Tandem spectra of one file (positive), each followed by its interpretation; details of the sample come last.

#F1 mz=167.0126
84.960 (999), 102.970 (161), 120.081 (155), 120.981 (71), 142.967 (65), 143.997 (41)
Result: Likely calcium adduct ion: CaC5H7N2O2+. Estimated probability 0.86. Retention 3.0 min.

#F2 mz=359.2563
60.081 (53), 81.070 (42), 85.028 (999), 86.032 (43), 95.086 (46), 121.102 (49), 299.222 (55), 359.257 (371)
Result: Small ions: 85.028 C4H5O2+, 60.081 C3H10N+. No formula scored well. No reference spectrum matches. Retention 5.6 min.

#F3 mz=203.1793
81.070 (174, C6H9+), 93.070 (135, C7H9+), 95.086 (271, C7H11+), 107.085 (248, C8H11+), 109.101 (171, C8H13+), 121.101 (215, C9H13+), 133.101 (145, C10H13+), 143.085 (169), 147.117 (290, C11H15+), 159.117 (215, C12H15+), 161.132 (162, C12H17+), 175.148 (116, C13H19+), 185.132 (302), 203.179 (999, C15H23+ precursor)
Result: Composition C15H23+; not identified further. Estimated probability 1.00. Retention 5.1 min.

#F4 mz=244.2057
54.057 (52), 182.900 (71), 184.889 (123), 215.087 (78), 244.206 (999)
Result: Ion formula probably C17H26N+. Retention 11.7 min.

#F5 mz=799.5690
213.164 (59, C16H21+), 337.251 (61), 355.263 (999, C24H35O2+), 356.267 (141), 357.695 (44), 373.276 (400)
Result: Ion formula probably C48H79O9+. This ion alone may not settle the call. Estimated probability 0.63. Retention 5.0 min.

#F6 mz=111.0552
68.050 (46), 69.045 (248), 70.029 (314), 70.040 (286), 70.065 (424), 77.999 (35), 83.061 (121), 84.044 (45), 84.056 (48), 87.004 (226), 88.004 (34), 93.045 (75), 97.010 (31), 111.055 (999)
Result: Ion formula probably C5H7N2O+. Possibly formed in the source. Retention 11.8 min.

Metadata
Organism or sample type: Rattus
MS platform: Q Exactive
Preparation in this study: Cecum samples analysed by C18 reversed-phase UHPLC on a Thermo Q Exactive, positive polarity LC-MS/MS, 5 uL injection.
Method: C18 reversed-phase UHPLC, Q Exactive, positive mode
Material: cecum
Title: SEED - Rat Cecum
